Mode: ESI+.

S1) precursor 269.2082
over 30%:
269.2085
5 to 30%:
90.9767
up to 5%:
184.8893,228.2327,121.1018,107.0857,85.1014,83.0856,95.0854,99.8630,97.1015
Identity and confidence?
Best ion formula, uncertain: C14H30NaO3+. This ion alone may not settle the call. Retention 620 s.

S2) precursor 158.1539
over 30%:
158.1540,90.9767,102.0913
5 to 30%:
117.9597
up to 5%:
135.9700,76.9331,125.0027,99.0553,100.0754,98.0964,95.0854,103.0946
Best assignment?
C9H20NO+; most likely C9H19NO as [M+H]+. No structure assigned. Retention 621 s.

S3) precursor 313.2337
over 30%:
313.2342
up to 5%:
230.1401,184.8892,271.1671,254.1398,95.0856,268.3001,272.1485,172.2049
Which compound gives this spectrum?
Composition C16H34NaO4+; not identified further. This ion alone may not settle the call. Retention 621 s.

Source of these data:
Acquired on: Q Exactive
Method: positive mode
Run type: blank
Data set: Marine DOM Hawaii K-Bay Survey
Tags: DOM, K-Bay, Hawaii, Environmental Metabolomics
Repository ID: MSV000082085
